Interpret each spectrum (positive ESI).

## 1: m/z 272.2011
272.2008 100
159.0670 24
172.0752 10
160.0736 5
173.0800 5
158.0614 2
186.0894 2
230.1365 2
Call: [M+H]+ of C18H25NO; probably 2-Nonylquinolin-4(1h)-One, CCCCCCCCCc1cc(=O)c2ccccc2[nH]1 or a near isomer. tR 15.2 min.
Peak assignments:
- 159.0670 C10H9NO+•
- 172.0752 C11H10NO+
- 272.2008 C18H26NO+ precursor
Candidates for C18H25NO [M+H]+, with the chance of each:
- 2-Nonylquinolin-4(1h)-One, CCCCCCCCCc1cc(=O)c2ccccc2[nH]1: 0.31
- 3-methyl-2-octyl-1H-quinolin-4-one, CCCCCCCCc1[nH]c2ccccc2c(=O)c1C: 0.04
- not listed: 0.65

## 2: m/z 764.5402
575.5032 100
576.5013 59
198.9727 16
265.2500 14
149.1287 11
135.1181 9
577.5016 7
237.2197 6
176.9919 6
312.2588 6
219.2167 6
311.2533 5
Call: Ion C40H79NO10P+, likely [M+NH4]+ of C40H75O10P; structure open. Class: Glycerophospholipids. tR 12.5 min.
Peak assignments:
- 237.2197 C16H29O+
- 575.5032 C37H67O4+
- 577.5016 C33H69O7+

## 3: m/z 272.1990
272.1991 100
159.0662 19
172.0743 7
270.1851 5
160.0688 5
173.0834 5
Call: Ion C18H26NO+, likely [M+H]+ of C18H25NO; structure open. tR 10.7 min.

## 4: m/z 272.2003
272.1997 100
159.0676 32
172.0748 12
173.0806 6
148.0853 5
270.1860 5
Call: Best ion formula, uncertain: C18H26NO+. Class: Quinolines and derivatives. tR 10.2 min.
Peak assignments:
- 159.0676 C10H9NO+•
- 172.0748 C11H10NO+
- 272.1997 C18H26NO+ precursor

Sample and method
Organisms in the study include: Pseudomonas, Stenotrophomonas, Achromobacter
MS platform: maXis
Study design: Microbial isolates from cystic fibrosis lungs (Pseudomonas, Stenotrophomonas, Achromobacter) were profiled by LC-MS. Runs include cultures on different media, with no defined treatment comparison.
This injection: health: cystic fibrosis lung isolate; material: bacterial culture
Project: MicrobialIsolates CFlungs
Repository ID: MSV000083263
